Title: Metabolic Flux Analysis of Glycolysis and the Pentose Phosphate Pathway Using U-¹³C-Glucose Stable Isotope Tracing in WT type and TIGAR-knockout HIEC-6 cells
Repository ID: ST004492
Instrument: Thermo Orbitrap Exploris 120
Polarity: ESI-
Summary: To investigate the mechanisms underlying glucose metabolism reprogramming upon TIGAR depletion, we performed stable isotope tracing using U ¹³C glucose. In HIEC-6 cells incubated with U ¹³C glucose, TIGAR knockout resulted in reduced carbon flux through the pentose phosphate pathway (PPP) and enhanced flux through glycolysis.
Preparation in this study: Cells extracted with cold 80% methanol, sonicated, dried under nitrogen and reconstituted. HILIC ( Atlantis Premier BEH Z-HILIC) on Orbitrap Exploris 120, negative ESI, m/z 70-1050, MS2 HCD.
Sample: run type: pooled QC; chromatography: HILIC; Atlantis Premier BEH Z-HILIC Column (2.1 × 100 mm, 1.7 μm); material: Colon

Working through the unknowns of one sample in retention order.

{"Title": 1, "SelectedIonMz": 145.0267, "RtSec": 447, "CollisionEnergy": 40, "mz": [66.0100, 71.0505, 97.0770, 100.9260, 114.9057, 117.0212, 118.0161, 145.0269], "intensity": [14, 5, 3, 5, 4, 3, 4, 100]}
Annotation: Ion formula probably C5HN6-. This spectrum alone may not be enough to confirm it. The spectrum may be mixed.

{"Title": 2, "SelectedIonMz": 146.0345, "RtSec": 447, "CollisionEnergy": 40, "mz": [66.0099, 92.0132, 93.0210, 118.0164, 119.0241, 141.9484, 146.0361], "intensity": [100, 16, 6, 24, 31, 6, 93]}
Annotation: Ion formula probably C7H4N3O-. (p = 0.68)

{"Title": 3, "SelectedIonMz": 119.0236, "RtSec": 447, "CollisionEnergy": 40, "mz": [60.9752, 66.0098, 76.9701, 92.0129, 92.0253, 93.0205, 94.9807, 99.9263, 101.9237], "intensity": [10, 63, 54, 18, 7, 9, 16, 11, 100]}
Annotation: Unassigned. The spectrum may be mixed.

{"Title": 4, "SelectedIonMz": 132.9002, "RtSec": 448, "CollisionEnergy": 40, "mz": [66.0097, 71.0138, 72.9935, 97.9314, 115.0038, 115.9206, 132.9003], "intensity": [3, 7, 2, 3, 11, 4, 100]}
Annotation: Unassigned.

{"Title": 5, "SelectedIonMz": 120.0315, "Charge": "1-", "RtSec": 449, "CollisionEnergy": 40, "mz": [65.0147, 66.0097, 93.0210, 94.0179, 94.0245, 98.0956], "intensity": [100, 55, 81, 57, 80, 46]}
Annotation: Likely formula C4H3N5 ([M-H]-, ion C4H2N5-). (p = 0.88).
Annotated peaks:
  65.0147: C3HN2- (loss of CHN3)

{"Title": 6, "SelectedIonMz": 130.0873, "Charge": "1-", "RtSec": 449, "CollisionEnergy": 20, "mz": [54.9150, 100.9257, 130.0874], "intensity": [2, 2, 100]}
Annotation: The ion is C6H12NO2-. This scan alone may not settle the call.

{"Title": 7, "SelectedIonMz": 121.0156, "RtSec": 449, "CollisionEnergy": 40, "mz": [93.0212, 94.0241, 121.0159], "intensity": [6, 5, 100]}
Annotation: Ion formula probably C4HN4O-. This scan alone may not settle the call. (p = 0.71)

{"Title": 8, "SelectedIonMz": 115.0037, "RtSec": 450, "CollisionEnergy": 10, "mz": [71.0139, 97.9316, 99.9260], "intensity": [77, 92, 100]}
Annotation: Likely formula C4H4O4 ([M-H]-, ion C4H3O4-). The spectrum may be mixed.

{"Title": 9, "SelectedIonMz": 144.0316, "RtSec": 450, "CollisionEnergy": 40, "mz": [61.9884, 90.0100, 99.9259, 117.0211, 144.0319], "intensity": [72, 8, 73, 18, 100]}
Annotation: Ion formula probably C6H2N5-. Much of the strong signal is not assigned to this ion.

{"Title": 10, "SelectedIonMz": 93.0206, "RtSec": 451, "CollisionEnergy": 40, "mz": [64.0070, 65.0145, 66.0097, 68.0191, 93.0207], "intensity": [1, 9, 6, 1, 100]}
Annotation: Likely formula C3H2N4 ([M-H]-, ion C3HN4-).

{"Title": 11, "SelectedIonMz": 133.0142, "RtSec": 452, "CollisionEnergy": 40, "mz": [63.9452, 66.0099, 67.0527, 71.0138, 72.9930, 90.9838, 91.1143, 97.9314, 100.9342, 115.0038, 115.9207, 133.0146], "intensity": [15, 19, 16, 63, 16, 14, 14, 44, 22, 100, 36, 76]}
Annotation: The ion is C4H5O5-. The spectrum may be mixed.

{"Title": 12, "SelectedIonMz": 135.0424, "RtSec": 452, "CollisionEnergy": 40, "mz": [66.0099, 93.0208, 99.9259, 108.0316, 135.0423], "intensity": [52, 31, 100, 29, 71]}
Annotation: Likely formula C4H4N6 ([M-H]-, ion C4H3N6-). (p = 0.99) The spectrum may be mixed.
Possible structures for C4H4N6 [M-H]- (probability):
  [1,2,4]triazolo[1,5-a][1,3,5]triazin-7-amine, Nc1ncnc2ncnn12 0.05
  4,6-diamino-1,3,5-triazine-2-carbonitrile, N#Cc1nc(N)nc(N)n1 0.05
  N=c1nc2nc[nH]nc-2[nH]1 (in silico) 0.03
  not listed 0.87

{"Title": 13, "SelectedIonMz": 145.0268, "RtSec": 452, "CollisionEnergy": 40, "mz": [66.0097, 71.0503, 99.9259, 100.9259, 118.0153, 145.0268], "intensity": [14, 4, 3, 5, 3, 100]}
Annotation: The ion is C5HN6-. This scan alone may not settle the call. The spectrum may be mixed.

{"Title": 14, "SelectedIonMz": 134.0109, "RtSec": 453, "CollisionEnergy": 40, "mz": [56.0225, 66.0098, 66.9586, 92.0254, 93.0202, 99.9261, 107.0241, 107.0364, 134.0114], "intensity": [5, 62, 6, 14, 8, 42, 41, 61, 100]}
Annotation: No confident match or formula. The spectrum may be mixed.

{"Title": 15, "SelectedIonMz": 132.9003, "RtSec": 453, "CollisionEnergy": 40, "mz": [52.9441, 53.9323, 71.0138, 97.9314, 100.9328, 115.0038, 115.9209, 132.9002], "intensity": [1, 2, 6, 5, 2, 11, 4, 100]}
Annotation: Precursor loses SO3 to 52.9441.

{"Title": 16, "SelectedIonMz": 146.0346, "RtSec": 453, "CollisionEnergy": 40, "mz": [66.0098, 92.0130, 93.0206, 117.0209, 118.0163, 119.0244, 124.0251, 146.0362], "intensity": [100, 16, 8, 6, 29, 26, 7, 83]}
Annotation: Ion formula probably C7H4N3O-. (p = 0.68)

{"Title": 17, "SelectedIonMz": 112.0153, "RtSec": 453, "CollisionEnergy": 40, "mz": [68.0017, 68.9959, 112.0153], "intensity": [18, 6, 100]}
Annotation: Likely formula C3H3N3O2 ([M-H]-, ion C3H2N3O2-). (p = 0.83) The spectrum may be mixed.
Annotated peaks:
  112.0153: C3H2N3O2- precursor
  68.0017: C2N2O-•

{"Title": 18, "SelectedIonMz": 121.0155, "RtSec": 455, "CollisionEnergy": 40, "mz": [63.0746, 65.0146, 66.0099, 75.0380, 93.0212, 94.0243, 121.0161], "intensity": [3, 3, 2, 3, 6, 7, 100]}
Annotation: Ion formula probably C4HN4O-.

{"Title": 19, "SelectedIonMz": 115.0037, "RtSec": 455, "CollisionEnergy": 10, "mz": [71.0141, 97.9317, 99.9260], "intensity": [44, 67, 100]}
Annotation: Likely formula C4H4O4 ([M-H]-, ion C4H3O4-). The spectrum may be mixed.
